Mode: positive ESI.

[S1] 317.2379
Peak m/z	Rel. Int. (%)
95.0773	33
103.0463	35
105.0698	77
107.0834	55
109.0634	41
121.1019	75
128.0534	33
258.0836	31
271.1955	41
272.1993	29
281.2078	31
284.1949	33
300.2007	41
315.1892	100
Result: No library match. No formula scored well. Mass differences fit C2H6O to 271.1955. tR 1284 s.

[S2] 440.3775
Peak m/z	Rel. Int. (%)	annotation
105.0738	10
107.0809	18
119.0853	13	C9H11+
351.3096	43
352.3096	16
367.2926	10
369.3102	100	C26H41O+
370.3137	29
384.2945	9
385.2968	22
386.3093	12
387.3131	15
388.3257	12
405.3553	11
Result: Tentative composition C26H50NO4+. Class: Steroids and steroid derivatives. This scan alone may not settle the call. Confidence 0.68. tR 1260 s.

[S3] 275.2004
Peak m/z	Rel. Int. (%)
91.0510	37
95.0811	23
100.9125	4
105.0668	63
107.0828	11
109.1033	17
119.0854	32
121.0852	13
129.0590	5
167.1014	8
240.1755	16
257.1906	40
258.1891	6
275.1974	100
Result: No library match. No formula scored well. Mass differences fit H2O to 257.1906. Small ions: 119.0854 C9H11+. tR 1287 s.

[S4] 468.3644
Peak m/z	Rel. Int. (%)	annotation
107.0805	9
279.2247	9
295.2431	7
322.1679	8
353.2430	14
371.2663	8
395.2828	6
397.3036	41	C27H41O2+
398.3116	11
405.1367	7
413.2831	11
415.3198	100	C27H43O3+
416.3238	7
466.3592	20
Result: Tentative composition C27H50NO5+. Confidence 0.58. tR 1116 s.

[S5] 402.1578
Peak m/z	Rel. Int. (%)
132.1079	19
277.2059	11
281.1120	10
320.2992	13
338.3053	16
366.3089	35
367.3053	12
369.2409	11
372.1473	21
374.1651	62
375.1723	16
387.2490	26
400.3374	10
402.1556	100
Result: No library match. No formula scored well. Mass differences fit CH2O to 372.1473. tR 1110 s.

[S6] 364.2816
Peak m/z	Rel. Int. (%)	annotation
103.0610	3
105.0693	4	C8H9+
119.0841	10	C9H11+
121.1025	8	C9H13+
131.0788	4
143.0929	4
271.1991	7
293.2296	4
311.2356	100	C22H31O+
312.2444	21
313.2456	4
329.2431	23	C22H33O2+
330.2466	3
345.2103	5
Result: Tentative composition C22H38NO3+. This scan alone may not settle the call. Confidence 0.71. tR 1278 s.

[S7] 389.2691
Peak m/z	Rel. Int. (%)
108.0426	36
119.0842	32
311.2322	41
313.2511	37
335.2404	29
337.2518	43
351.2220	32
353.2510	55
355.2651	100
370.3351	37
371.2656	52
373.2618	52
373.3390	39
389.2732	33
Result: Tentative composition C24H37O4+. Much of the strong signal is not assigned to this ion. tR 1106 s.

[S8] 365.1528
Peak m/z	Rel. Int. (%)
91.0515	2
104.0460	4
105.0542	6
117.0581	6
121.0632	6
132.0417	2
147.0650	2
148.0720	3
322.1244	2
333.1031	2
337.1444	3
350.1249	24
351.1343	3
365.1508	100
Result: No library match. Candidate ion formulas, none certain: C12H26N2NaO9+ 0.21; C18H25N2O4S+ 0.09. tR 1219 s.

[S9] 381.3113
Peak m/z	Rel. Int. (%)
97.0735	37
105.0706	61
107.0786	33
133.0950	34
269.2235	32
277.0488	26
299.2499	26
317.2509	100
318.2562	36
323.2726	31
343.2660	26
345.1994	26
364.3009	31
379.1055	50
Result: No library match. No formula scored well. Small ions: 133.0950 C5H13N2O2+. tR 1280 s.

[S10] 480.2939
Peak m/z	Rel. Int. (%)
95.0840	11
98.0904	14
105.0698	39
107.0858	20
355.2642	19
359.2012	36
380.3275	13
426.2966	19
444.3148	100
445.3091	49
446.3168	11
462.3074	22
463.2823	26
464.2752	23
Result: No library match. No formula scored well. Mass differences fit HCl to 444.3148. Small ions: 107.0858 C8H11+. tR 1186 s.

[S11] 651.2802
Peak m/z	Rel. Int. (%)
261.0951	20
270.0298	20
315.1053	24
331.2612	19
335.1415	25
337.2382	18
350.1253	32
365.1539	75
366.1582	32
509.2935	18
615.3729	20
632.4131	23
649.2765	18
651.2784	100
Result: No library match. Candidate ion formulas, none certain: C37H39N4O7+ 0.09. tR 1212 s.

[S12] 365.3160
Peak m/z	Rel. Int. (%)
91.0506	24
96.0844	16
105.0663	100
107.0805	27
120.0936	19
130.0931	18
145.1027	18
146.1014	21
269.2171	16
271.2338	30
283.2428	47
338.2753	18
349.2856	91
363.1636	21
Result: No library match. Candidate ion formulas, none certain: C22H41N2O2+ 0.40. tR 1269 s.

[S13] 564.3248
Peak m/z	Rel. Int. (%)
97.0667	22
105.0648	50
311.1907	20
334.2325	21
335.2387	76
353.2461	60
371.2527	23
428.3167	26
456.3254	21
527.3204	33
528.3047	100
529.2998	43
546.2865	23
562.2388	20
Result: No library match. No formula scored well. Mass differences fit 2 H2O to 528.3047. tR 1263 s.

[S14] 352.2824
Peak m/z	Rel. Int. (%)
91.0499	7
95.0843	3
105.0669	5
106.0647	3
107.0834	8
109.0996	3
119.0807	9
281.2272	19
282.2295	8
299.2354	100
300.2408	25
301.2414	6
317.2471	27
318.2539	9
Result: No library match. Candidate ion formulas, none certain: C21H38NO3+ 0.37. tR 1257 s.

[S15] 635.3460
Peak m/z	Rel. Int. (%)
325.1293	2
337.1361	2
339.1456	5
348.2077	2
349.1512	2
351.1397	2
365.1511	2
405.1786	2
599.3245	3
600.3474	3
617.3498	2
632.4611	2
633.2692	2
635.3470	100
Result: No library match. No formula scored well. Mass differences fit 2 H2O to 599.3245. tR 1085 s.

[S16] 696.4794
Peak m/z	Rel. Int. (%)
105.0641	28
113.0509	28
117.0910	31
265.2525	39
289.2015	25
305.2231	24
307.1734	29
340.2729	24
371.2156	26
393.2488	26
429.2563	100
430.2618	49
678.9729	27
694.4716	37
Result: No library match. No formula scored well. tR 1130 s.

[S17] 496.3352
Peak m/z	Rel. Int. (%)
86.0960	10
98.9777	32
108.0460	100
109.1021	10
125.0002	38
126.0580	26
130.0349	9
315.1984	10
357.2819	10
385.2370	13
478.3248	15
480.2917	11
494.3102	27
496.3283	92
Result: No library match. No formula scored well. Mass differences fit H2O to 478.3248. Small ions: 109.1021 C8H13+, 86.0960 C5H12N+. tR 1288 s.

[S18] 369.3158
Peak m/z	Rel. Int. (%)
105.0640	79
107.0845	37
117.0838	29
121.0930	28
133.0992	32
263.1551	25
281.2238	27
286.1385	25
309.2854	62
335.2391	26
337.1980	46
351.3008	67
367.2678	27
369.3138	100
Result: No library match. Candidate ion formulas, none certain: C21H41N2O3+ 0.35. Mass differences fit H2O to 351.3008. Small ions: 105.0640 C3H9N2O2+. tR 1258 s.

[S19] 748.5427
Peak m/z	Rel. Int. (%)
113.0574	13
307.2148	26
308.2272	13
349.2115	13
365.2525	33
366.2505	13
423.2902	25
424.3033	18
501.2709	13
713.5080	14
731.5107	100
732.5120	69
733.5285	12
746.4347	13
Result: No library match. Candidate ion formulas, none certain: C40H79NO9P+ 0.14. Mass differences fit NH3 to 731.5107. tR 1081 s.

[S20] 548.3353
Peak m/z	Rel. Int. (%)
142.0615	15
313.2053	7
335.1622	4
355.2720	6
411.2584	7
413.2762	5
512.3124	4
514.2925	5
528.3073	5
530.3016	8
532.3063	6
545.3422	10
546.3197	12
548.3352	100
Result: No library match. No formula scored well. Mass differences fit 2 H2O to 512.3124. tR 1173 s.

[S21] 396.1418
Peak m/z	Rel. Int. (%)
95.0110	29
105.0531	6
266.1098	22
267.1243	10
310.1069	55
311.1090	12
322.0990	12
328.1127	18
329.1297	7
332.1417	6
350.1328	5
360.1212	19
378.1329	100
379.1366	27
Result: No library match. Candidate ion formulas, none certain: C20H21F3NO4+ 0.09. Mass differences fit 2 H2O to 360.1212. Small ions: 105.0531 C4H9O3+. tR 1160 s.

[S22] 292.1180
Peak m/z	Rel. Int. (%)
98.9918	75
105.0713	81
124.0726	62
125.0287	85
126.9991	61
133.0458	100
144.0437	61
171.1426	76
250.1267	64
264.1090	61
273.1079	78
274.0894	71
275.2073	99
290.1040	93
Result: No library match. No formula scored well. tR 1084 s.

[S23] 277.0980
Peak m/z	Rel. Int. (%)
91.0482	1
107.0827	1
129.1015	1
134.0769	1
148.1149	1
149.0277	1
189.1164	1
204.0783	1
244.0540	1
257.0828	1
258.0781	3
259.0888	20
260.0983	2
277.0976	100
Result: Ion formula C17H13N2O2+; adduct and structure open. This scan alone may not settle the call. tR 1080 s.

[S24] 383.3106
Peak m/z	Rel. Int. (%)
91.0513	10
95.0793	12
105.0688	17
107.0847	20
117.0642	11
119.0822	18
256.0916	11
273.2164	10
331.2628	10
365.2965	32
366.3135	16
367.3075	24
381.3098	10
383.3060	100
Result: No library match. No formula scored well. Mass differences fit H2O to 365.2965. tR 1263 s.

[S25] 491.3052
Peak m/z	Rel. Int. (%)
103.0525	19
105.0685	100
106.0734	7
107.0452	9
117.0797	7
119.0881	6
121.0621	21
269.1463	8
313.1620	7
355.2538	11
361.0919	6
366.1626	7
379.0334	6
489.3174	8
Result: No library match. Candidate ion formulas, none certain: C26H43N4O3S+ 0.09. tR 1170 s.

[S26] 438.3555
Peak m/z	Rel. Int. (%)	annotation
95.0805	3
105.0731	3
109.0981	1
143.0828	2
265.1804	2
297.2201	2
349.2861	2
367.2988	15	C26H39O+
368.2979	3
369.2971	3
385.3093	100	C26H41O2+
386.3133	21
387.3162	7
403.3188	2
Result: Likely formula C26H44O4 ([M+NH4]+, ion C26H48NO4+). Class: Steroids and steroid derivatives. Confidence 0.84. tR 1214 s.
Ranked candidates for C26H44O4 [M+NH4]+: CCC(=O)CCC(C)C1CCC2C3C(O)CC4CC(O)CCC4(C)C3CC(O)C12C (0.18) | CC(CCCC(C)(C)O)C1CCC2C(=CC=C3CC(O)C(O)C(O)C3)CCCC21C (0.03) | other (0.79)

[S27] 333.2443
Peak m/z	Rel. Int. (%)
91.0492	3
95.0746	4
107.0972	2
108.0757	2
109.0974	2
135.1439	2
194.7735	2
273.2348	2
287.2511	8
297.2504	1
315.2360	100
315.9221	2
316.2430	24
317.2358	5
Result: Tentative composition C21H33O3+. tR 1272 s.

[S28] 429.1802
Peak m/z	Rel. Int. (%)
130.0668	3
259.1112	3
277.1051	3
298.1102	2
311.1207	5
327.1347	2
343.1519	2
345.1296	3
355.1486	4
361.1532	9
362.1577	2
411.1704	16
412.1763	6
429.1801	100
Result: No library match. No formula scored well. Mass differences fit H2O to 411.1704. tR 1095 s.

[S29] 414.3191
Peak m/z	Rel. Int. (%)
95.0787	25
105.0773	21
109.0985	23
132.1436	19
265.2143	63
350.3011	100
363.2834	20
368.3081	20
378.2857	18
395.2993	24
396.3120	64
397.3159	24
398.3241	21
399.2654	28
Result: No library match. Candidate ion formulas, none certain: C23H44NO5+ 0.82. The first would be C23H43NO5 as [M+H]+. Under C23H44NO5+: fragment formulas: 396.3120 C23H42NO4+, 350.3011 C22H40NO2+, 265.2143 C17H29O2+. Mass differences fit CH2O2 + H2O to 350.3011. tR 1275 s.

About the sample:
Organism: Bacteria (unidentified marine isolate)
Acquired on: micrOTOF-Q II
Medium: A1 liquid medium
Method: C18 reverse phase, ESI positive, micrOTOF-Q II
Extract: ethyl acetate
Insecticidal activity class: C
Material: bacterial culture extract
Title: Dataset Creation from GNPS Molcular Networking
